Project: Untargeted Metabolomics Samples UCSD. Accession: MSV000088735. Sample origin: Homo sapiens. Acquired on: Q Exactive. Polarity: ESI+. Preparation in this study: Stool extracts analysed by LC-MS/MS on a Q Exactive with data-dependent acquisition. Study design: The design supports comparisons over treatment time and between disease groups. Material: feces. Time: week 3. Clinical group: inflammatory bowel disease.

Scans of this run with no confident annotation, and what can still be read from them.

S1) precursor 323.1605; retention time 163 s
strong (>30%): 164.0706 [C9H10NO2+ (C7H13NO3 lost)] 182.0815 [C9H12NO3+ (C7H11NO2 lost)]
medium (5-30%): 124.0760 [C7H10NO+ (C9H13NO4 lost)] 136.0761 [C8H10NO+ (C8H13NO4 lost)]
weak (<5%): 126.0916 [C7H12NO+ (C9H11NO4 lost)] 165.0741 183.0848
Tentative composition C16H23N2O5+. (p = 0.51)

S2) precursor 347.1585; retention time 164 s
strong (>30%): 347.1581 [C16H24N2NaO5+ (precursor)] 173.1288 [C8H17N2O2+ (C8H7NaO3 lost)] 204.0635 [C9H11NNaO3+ (C7H13NO2 lost)]
medium (5-30%): 86.0966 [C5H12N+] 187.1445 [C9H19N2O2+ (C7H5NaO3 lost)] 146.1179 [C7H16NO2+] 72.0811 [C4H10N+] 201.1239 [C9H17N2O3+ (C7H7NaO2 lost)] 181.0499 [C9H9O4+ (C7H15N2NaO lost)] 222.0739 [C9H13NNaO4+ (C7H11NO lost)]
Tentative composition C16H24N2NaO5+. Another ion of the same compound would help confirm this. (p = 0.71)

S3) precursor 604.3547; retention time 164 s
strong (>30%): 89.0598 [C4H9O2+] 133.0863 [C6H13O3+] 87.0442 [C4H7O2+]
medium (5-30%): 70.0655 86.0966 99.0442 [C5H7O2+] 120.0811 84.0809 155.0705 [C8H11O3+] 111.0443 [C6H7O2+]
Tentative composition C26H54NO14+. (p = 0.81)

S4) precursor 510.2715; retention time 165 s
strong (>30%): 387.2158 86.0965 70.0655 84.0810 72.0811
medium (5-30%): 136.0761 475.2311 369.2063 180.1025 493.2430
Low-mass fragments fit 136.0761 C8H10NO+, 86.0965 C5H12N+, 84.0810 C5H10N+, 72.0811 C4H10N+, 70.0655 C4H8N+. Possible markers: 136.0761 (tyrosine immonium), 86.0965 (leucine or isoleucine immonium), 84.0810 (lysine or pipecolate immonium). Formula: undetermined. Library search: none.

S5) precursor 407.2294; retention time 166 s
strong (>30%): 166.0865 [C9H12NO2+] 120.0811 [C8H10N+] 196.1450 [C10H18N3O+] 86.0966 [C5H12N+] 197.1290 [C10H17N2O2+]
medium (5-30%): 214.1554 [C10H20N3O2+ (C10H11NO3 lost)] 224.1396 [C11H18N3O2+ (C9H13NO3 lost)] 389.2186 [C20H29N4O4+ (H2O lost)] 83.0605 [C4H7N2+] 84.0446 [C4H6NO+]
[M+H]+ of C20H30N4O5; a weak lead is Gln-Leu-Phe, CC(C)CC(NC(=O)C(N)CCC(N)=O)C(=O)NC(Cc1ccccc1)C(=O)O or something close to it. Likely class: Polypeptides. (p = 0.52).
Structure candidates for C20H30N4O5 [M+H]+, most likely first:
  Gln-Leu-Phe, CC(C)CC(NC(=O)C(N)CCC(N)=O)C(=O)NC(Cc1ccccc1)C(=O)O (0.21)
  Gln-Ile-Phe, CCC(C)C(NC(=O)C(N)CCC(N)=O)C(=O)NC(Cc1ccccc1)C(=O)O (0.07)
  something else (0.72)

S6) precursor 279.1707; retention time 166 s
strong (>30%): 120.0810 [C8H10N+ (C7H13NO3 lost)] 72.0811 [C4H10N+]
medium (5-30%): 132.1022 [C6H14NO2+ (C9H9NO lost)] 180.1022 [C10H14NO2+ (C5H9NO lost)] 235.1078 [C12H15N2O3+ (C3H8 lost)] 121.0843 279.1703 [C15H23N2O3+ (precursor)]
weak (<5%): 116.0708 [C5H10NO2+ (C10H13NO lost)] 219.1494 217.0973
C15H23N2O3+; most likely C15H22N2O3 as [M+H]+. No structure assigned. Likely class: Carboxylic acids and derivatives. (p = 0.99).
Structure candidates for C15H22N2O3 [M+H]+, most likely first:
  COC(=O)C(Cc1ccccc1)NC(=O)C(N)C(C)C (0.20)
  something else (0.80)

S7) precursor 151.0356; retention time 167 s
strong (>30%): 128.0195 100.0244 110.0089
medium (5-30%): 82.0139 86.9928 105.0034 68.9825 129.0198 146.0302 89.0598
Likely magnesium adduct ion: MgC5H7N2O2+. (p = 0.79)

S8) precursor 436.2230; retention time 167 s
strong (>30%): 436.2228 [C25H30N3O4+ (precursor)] 86.0966 [C5H12N+] 180.1022 [C10H14NO2+] 120.0810 [C8H10N+] 110.0714 [C5H8N3+] 348.1230 [C21H18NO4+ (C4H12N2 lost)] 84.0810 [C5H10N+] 72.0811 [C4H10N+]
medium (5-30%): 70.0655 [C4H8N+] 303.1701 [C17H23N2O3+ (C8H7NO lost)]
C25H30N3O4+; most likely C25H29N3O4 as [M+H]+. No structure assigned. A better scan would help confirm this. (p = 0.80).
Structure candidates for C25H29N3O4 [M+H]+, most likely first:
  Cadabicine, O=C1C=Cc2ccc(O)c(c2)Oc2ccc(cc2)C=CC(=O)NCCCNCCCCN1 (0.17)
  O=C1C=Cc2ccc(cc2)Oc2cc(ccc2O)C=CC(=O)NCCCNCCCCN1 (in silico) (0.05)
  something else (0.78)

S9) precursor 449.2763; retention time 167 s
strong (>30%): 180.1022 [C10H14NO2+] 86.0965 [C5H12N+] 303.1705 [C17H23N2O3+ (C6H14N2O2 lost)] 120.0810 [C8H10N+]
medium (5-30%): 70.0655 [C4H8N+] 84.0809 [C5H10N+] 124.0760 [C7H10NO+] 181.1055 304.1751 147.1132 [C6H15N2O2+]
Tentative composition C23H37N4O5+. The call may need more than this one scan. (p = 0.63)

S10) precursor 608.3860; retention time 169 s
strong (>30%): 89.0598 [C4H9O2+] 133.0863 [C6H13O3+]
medium (5-30%): 86.0966 70.0655 87.0442 [C4H7O2+] 72.0812 177.1124 [C8H17O4+] 84.0810 110.0715 136.0761
Tentative composition C26H58NO14+. (p = 0.78)

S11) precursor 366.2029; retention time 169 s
strong (>30%): 173.1288 [C8H17N2O2+ (C10H11NO3 lost)]
medium (5-30%): 86.0966 [C5H12N+] 201.1239 [C9H17N2O3+ (C9H11NO2 lost)] 120.0811 [C8H10N+] 166.0865 [C9H12NO2+] 100.1122 [C6H14N+] 87.0554 [C3H7N2O+] 174.1322
weak (<5%): 60.0448 [C2H6NO+] 128.1073
[M+H]+ of C18H27N3O5; a weak lead is Ser-Leu-Phe, CC(C)CC(NC(=O)C(N)CO)C(=O)NC(Cc1ccccc1)C(=O)O or something close to it. Likely class: Polypeptides. (p = 0.53).
Structure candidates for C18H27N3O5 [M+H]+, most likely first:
  Ser-Leu-Phe, CC(C)CC(NC(=O)C(N)CO)C(=O)NC(Cc1ccccc1)C(=O)O (0.26)
  Ser-Ile-Phe, CCC(C)C(NC(=O)C(N)CO)C(=O)NC(Cc1ccccc1)C(=O)O (0.07)
  something else (0.67)

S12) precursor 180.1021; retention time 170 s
strong (>30%): 180.1023 [C10H14NO2+ (precursor)] 89.0598
medium (5-30%): 107.0704 163.1330 138.0918 [C8H12NO+ (C2H2O lost)] 101.0963 111.9685 120.0811 [C8H10N+ (C2H4O2 lost)] 57.0704 [C4H9+ (C6H5NO2 lost)] 164.0708 [C9H10NO2+ (CH4 lost)]
C10H14NO2+; most likely C10H13NO2 as [M+H]+. No structure assigned. (p = 0.78)

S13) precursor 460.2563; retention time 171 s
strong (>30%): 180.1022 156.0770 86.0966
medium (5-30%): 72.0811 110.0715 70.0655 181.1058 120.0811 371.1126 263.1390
Low-mass fragments fit 156.0770 C6H10N3O2+, 120.0811 C8H10N+, 110.0715 C5H8N3+, 86.0966 C5H12N+, 72.0811 C4H10N+, 70.0655 C4H8N+. Possible markers: 110.0715 (histidine immonium), 86.0966 (leucine or isoleucine immonium), 70.0655 (proline immonium). Ranked ion formulas (unconfirmed): C23H34N5O5+ 0.10. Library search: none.

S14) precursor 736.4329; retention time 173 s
strong (>30%): 89.0598 [C4H9O2+] 133.0863 [C6H13O3+] 87.0442 [C4H7O2+]
medium (5-30%): 99.0442 [C5H7O2+] 155.0705 [C8H11O3+] 111.0442 [C6H7O2+] 69.0338 [C4H5O+] 177.1125 [C8H17O4+] 83.0493 [C5H7O+] 86.0966
C32H66NO17+; most likely C32H62O17 as [M+NH4]+. No structure assigned. (p = 0.87).
Structure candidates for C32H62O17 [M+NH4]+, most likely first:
  OCCOCCOCCOCCOCCOCCOCCOC1COC2C(OCCOCCOCCOCCOCCOCCO)COC12 (in silico) (0.12)
  something else (0.88)

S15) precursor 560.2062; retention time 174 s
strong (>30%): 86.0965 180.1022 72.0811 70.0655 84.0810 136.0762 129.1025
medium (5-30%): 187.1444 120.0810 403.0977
Low-mass fragments fit 136.0762 C8H10NO+, 129.1025 C6H13N2O+, 120.0810 C8H10N+, 86.0965 C5H12N+, 84.0810 C5H10N+, 72.0811 C4H10N+, 70.0655 C4H8N+. Possible markers: 136.0762 (tyrosine immonium), 120.0810 (phenylalanine immonium), 86.0965 (leucine or isoleucine immonium). Ranked ion formulas (unconfirmed): C27H34N3O8S+ 0.26. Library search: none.

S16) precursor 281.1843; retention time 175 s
strong (>30%): 281.1842 [C13H26N2NaO3+ (precursor)]
medium (5-30%): 84.0809 [C5H10N+ (C8H16NNaO3 lost)] 126.0918 [C7H12NO+ (C6H14NNaO2 lost)] 216.9510 83.0856 [C6H11+ (C7H15N2NaO3 lost)] 81.0703 [C6H9+] 91.8900 156.1020 [C8H14NO2+ (C5H12NNaO lost)] 138.0553 [C7H8NO2+ (C6H18NNaO lost)] 87.0443 [C4H7O2+ (C9H19N2NaO lost)]
Tentative composition C13H26N2NaO3+. Another ion of the same compound would help confirm this. (p = 0.56)

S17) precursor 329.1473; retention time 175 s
strong (>30%): 329.1471 [C16H22N2NaO4+ (precursor)] 170.1542 [C10H20NO+ (C6H2NNaO3 lost)] 126.0917 [C7H12NO+] 86.0966 [C5H12N+]
medium (5-30%): 146.1180 [C7H16NO2+ (C9H6NNaO2 lost)] 84.0809 [C5H10N+] 149.0601 [C9H9O2+ (C7H13N2NaO2 lost)] 164.0708 [C9H10NO2+ (C7H12NNaO2 lost)] 55.0547 [C4H7+] 175.0755 [C11H11O2+ (C5H11N2NaO2 lost)]
Tentative composition C16H22N2NaO4+. A better scan would help confirm this. (p = 0.83)

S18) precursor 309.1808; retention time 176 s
strong (>30%): 126.0917 [C7H12NO+ (C9H13NO3 lost)] 291.1705 [C16H23N2O3+ (H2O lost)] 83.0857 [C6H11+] 166.0865 [C9H12NO2+ (C7H13NO2 lost)]
medium (5-30%): 292.1662 100.0758 [C5H10NO+] 123.0443 [C7H7O2+ (C9H18N2O2 lost)] 55.0548 [C4H7+] 309.1812 [C16H25N2O4+ (precursor)] 114.0665
Tentative composition C16H25N2O4+. The call may need more than this one scan. (p = 0.51)

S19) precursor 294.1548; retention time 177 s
strong (>30%): 69.0338 [C4H5O+] 87.0442 [C4H7O2+]
medium (5-30%): 105.0548 [C4H9O3+ (C8H15NO4 lost)] 173.0812 [C8H13O4+ (C4H11NO3 lost)] 155.0705 [C8H11O3+ (C4H13NO4 lost)] 191.0918 [C8H15O5+ (C4H9NO2 lost)]
weak (<5%): 259.1178 [C12H19O6+ (H2O + NH3 lost)] 88.0475 70.0372 156.0739
[M+NH4]+ of C12H20O7, probably 3R-[3R-(3R-Hydroxybutyryloxy)-butyryloxy)buteric acid, CC(O)CC(=O)OC(C)CC(=O)OC(C)CC(=O)O. (p = 0.71).
Structure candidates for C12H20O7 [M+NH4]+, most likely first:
  3R-[3R-(3R-Hydroxybutyryloxy)-butyryloxy)buteric acid, CC(O)CC(=O)OC(C)CC(=O)OC(C)CC(=O)O (0.71)
  2-[3-(4-hydroxybutanoyloxy)butanoyloxy]butanoic acid, CCC(OC(=O)CC(C)OC(=O)CCCO)C(=O)O (0.04)
  something else (0.25)

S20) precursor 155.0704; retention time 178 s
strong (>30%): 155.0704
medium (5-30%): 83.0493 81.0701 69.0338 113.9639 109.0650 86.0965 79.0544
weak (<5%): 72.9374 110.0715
Losses from the precursor: CH2O2 to 109.0650, C2H2O3 to 81.0701. Low-mass fragments fit 110.0715 C5H8N3+, 109.0650 C7H9O+, 83.0493 C5H7O+, 81.0701 C6H9+, 79.0544 C6H7+, 69.0338 C4H5O+. Formula: undetermined. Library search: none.

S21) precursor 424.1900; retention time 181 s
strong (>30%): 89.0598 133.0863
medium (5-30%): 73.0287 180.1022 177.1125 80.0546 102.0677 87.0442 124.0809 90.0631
Low-mass fragments fit 133.0863 C6H13O3+, 89.0598 C4H9O2+, 87.0442 C4H7O2+, 73.0287 C3H5O2+. Possible markers: 133.0863 (polyethylene glycol unit), 89.0598 (polyethylene glycol unit). Ranked ion formulas (unconfirmed): C20H30N3O5S+ 0.13. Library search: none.

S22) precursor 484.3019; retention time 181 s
strong (>30%): 484.3020 [C24H42N3O7+ (precursor)] 110.0715 [C5H8N3+] 156.0770 [C6H10N3O2+] 312.1920 [C15H26N3O4+ (C9H16O3 lost)]
medium (5-30%): 438.2965 [C23H40N3O5+ (CH2O2 lost)] 266.1866 [C14H24N3O2+] 112.0872 [C5H10N3+] 180.1023 [C10H14NO2+] 177.0774 95.0604 [C5H7N2+]
Tentative composition C24H42N3O7+. (p = 0.54)

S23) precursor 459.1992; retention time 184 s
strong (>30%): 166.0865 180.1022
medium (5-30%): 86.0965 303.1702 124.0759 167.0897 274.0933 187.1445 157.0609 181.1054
Ranked ion formulas (unconfirmed): C21H27N6O6+ 0.60. If right, neutral C21H26N6O6, [M+H]+. Under C21H27N6O6+: main product ions: 303.1702 C17H23N2O3+, 274.0933 C12H12N5O3+, 187.1445 C9H19N2O2+, 180.1022 C10H14NO2+, 166.0865 C9H12NO2+, 157.0609 C6H9N2O3+, 124.0759 C7H10NO+, 86.0965 C5H12N+. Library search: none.

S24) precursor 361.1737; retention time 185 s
strong (>30%): 361.1737 [C17H26N2NaO5+ (precursor)] 204.0635 [C9H11NNaO3+ (C8H15NO2 lost)] 220.1334 [C13H18NO2+ (C4H8NNaO3 lost)]
medium (5-30%): 70.0655 [C4H8N+] 345.2175 126.0917 [C7H12NO+] 205.0669 160.1122 [C11H14N+]
weak (<5%): 293.1862 [C16H25N2O3+ (CHNaO2 lost)] 148.0734 [C7H11NNaO+]
Tentative composition C17H26N2NaO5+. Another ion of the same compound would help confirm this. (p = 0.65)

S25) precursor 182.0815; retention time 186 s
strong (>30%): 164.0708 [C9H10NO2+ (H2O lost)] 136.0761 [C8H10NO+ (CH2O2 lost)] 113.9639
medium (5-30%): 98.9843 141.9590 131.9746 165.0742 127.0157 159.9693 72.9374
Tentative composition C9H12NO3+. (p = 0.68).
Structure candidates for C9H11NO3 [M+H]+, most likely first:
  Tyrosine, NC(Cc1ccc(O)cc1)C(=O)O (0.12)
  something else (0.88)

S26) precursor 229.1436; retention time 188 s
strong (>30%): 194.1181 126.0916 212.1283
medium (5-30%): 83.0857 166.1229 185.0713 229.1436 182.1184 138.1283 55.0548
The ion is C12H21O4+. A better scan would help confirm this. Some main peaks are unassigned, so the spectrum may be mixed.

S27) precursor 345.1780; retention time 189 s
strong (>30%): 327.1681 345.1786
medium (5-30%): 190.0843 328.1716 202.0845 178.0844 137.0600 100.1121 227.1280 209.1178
Losses from the precursor: H2O to 327.1681. Low-mass fragments fit 137.0600 C8H9O2+, 100.1121 C6H14N+. Ranked ion formulas (unconfirmed): C14H25N4O6+ 0.32. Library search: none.

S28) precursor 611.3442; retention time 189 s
strong (>30%): 345.1811 [C19H25N2O4+] 180.1022 [C10H14NO2+]
medium (5-30%): 166.0864 [C9H12NO2+] 470.2657 [C26H36N3O5+ (C7H11NO2 lost)] 346.1847 86.0966 [C5H12N+] 70.0655 [C4H8N+] 124.0759 [C7H10NO+] 486.2606 [C26H36N3O6+ (C7H11NO lost)] 238.1802 [C14H24NO2+]
C33H47N4O7+; most likely C33H46N4O7 as [M+H]+. No structure assigned. Likely class: Tetrapyrroles and derivatives. (p = 0.83).
Structure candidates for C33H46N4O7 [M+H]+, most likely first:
  CCC1C(C=C2NC(Cc3[nH]c(CC4NC(=O)C(C(C)O)=C4C)c(C)c3CCC(=O)O)=C(CCC(=O)O)C2C)NC(=O)C1C (0.09)
  CCC1C(CC2=NC(Cc3[nH]c(CC4NC(=O)C(CCO)=C4C)c(C)c3CCC(=O)O)C(CCC(=O)O)=C2C)NC(=O)C1C (in silico) (0.07)
  CCC1=C(C)C(Cc2[nH]c(Cc3[nH]c(CC4NC(=O)C(C)C4CCO)c(C)c3CCC(=O)O)c(CCC(=O)O)c2C)NC1=O (in silico) (0.04)
  something else (0.80)

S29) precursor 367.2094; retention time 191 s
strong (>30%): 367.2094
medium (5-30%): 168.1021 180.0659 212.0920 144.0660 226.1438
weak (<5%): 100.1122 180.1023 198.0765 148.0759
Low-mass fragments fit 144.0660 C6H10NO3+, 100.1122 C6H14N+. Formula: undetermined. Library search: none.

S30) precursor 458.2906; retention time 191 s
strong (>30%): 86.0966 [C5H12N+] 185.1653 213.1602 72.0811 [C4H10N+] 458.2904 [C27H40NO5+ (precursor)]
medium (5-30%): 245.1862 180.1021 [C10H14NO2+] 414.3004 [C26H40NO3+ (CO2 lost)] 84.0809 [C5H10N+] 130.0866 [C6H12NO2+]
Tentative composition C27H40NO5+. A better scan would help confirm this. (p = 0.83)

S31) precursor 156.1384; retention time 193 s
strong (>30%): 72.0811 [C4H10N+ (C5H8O lost)]
medium (5-30%): 57.0704 [C4H9+ (C5H9NO lost)] 125.0028 106.9921
weak (<5%): 97.0077 73.0844 78.9972 55.0547 110.0714 97.0649
C9H18NO+; most likely C9H17NO as [M+H]+. No structure assigned. (p = 0.81)

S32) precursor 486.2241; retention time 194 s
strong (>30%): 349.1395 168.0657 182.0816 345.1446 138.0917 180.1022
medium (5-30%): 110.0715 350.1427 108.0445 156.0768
Ranked ion formulas (unconfirmed): C25H32N3O7+ 0.53. If right, neutral C25H31N3O7, [M+H]+. Under C25H32N3O7+: assigned ions: 349.1395 C17H21N2O6+, 345.1446 C18H21N2O5+, 182.0816 C9H12NO3+, 180.1022 C10H14NO2+, 168.0657 C8H10NO3+, 156.0768 C6H10N3O2+, 138.0917 C8H12NO+, 110.0715 C5H8N3+, 108.0445 C6H6NO+. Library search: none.

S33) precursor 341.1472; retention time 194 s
strong (>30%): 126.0917 [C7H12NO+] 83.0857 [C6H11+]
medium (5-30%): 55.0548 [C4H7+] 180.0480 198.0589 127.0950 212.1284 [C11H18NO3+ (C6H4NNaO lost)] 341.1470 [C17H22N2NaO4+ (precursor)]
weak (<5%): 152.0531 202.0842
Tentative composition C17H22N2NaO4+. A better scan would help confirm this. (p = 0.74)

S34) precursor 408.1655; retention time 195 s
strong (>30%): 194.1181 [C11H16NO2+] 282.1338 [C14H20NO5+ (C6H6O3 lost)] 284.1495 [C14H22NO5+ (C6H4O3 lost)] 180.1022 [C10H14NO2+] 168.1021 [C9H14NO2+]
medium (5-30%): 355.1174 [C20H19O6+ (2 H2O + NH3 lost)] 327.1226 [C19H19O5+ (CH7NO3 lost)] 266.1390 [C14H20NO4+ (C6H6O4 lost)] 137.0602 [C8H9O2+] 283.1371
Tentative composition C20H26NO8+. (p = 0.78)
